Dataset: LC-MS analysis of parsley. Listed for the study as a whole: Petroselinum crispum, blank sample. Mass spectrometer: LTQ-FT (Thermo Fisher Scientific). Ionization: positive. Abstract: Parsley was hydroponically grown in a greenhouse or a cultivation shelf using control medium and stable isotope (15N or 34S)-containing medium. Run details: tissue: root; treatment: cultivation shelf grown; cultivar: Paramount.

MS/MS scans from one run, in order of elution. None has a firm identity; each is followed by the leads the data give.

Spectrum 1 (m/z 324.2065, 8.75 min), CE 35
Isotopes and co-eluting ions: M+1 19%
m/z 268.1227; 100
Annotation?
Tentative composition C20H26N3O+. This scan alone may not settle the call. Some main peaks are unassigned, so the spectrum may be mixed.

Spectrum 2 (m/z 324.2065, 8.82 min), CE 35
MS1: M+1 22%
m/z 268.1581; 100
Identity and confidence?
Tentative composition C20H26N3O+. This scan alone may not settle the call. (p = 0.88).
Fragment ions: m/z 268.1581 C17H20N2O+•

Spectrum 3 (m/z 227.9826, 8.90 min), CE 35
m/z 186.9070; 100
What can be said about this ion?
Likely inorganic or metal-containing ion. This scan alone may not settle the call. (p = 0.78)

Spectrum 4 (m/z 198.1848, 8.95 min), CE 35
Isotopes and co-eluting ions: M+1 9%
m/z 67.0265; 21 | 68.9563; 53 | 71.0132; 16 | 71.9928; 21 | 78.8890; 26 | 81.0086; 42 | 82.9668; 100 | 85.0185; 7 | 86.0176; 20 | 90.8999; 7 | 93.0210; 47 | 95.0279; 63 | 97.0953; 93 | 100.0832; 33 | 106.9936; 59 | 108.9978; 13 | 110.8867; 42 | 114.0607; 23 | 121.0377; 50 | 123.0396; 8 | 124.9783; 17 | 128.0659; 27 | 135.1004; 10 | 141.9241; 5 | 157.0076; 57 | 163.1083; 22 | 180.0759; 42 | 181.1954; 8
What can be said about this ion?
Tentative composition C12H24NO+. This scan alone may not settle the call. Some main peaks are unassigned, so the spectrum may be mixed.

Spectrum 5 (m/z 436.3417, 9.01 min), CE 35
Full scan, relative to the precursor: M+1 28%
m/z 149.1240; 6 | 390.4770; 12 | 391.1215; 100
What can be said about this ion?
Tentative composition C26H46NO4+. Some main peaks are unassigned, so the spectrum may be mixed.

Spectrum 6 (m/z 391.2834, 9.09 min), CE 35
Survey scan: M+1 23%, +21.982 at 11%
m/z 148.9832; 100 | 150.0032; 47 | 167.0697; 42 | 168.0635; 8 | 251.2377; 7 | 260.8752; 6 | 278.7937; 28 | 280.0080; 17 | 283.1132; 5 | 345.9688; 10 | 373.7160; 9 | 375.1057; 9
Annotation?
Tentative composition C24H39O4+. Some main peaks are unassigned, so the spectrum may be mixed.

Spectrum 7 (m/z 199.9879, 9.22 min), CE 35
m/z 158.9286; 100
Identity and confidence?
Likely inorganic or metal-containing ion. (p = 0.80)

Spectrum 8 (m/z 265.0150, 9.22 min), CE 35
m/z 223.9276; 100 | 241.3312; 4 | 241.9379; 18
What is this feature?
Likely inorganic or metal-containing ion. This scan alone may not settle the call. (p = 0.78)

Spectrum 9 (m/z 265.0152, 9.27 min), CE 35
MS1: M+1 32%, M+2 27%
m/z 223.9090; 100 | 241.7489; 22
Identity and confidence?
Likely inorganic or metal-containing ion. (p = 0.80)

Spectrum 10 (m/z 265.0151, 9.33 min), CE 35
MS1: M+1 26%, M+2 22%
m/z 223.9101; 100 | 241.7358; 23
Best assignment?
Likely inorganic or metal-containing ion. This scan alone may not settle the call. (p = 0.78)

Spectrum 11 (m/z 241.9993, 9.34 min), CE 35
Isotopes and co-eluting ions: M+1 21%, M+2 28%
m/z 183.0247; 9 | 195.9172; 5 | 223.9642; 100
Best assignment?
Likely inorganic or metal-containing ion. (p = 0.65)

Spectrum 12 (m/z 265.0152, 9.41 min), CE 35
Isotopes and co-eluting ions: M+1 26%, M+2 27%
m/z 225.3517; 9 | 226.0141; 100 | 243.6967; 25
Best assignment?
Likely inorganic or metal-containing ion. This scan alone may not settle the call. (p = 0.78)

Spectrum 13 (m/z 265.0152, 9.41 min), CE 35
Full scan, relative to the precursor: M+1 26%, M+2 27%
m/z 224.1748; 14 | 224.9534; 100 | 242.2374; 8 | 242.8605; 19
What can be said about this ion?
Likely inorganic or metal-containing ion. (p = 0.65)

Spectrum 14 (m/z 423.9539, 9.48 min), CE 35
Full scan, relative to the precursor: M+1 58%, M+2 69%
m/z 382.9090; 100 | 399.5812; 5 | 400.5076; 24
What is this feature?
Likely inorganic or metal-containing ion. This scan alone may not settle the call. (p = 0.78)

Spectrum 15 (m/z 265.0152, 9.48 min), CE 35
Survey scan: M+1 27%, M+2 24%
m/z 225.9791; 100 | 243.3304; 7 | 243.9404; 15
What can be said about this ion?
Likely inorganic or metal-containing ion. This scan alone may not settle the call. (p = 0.78)
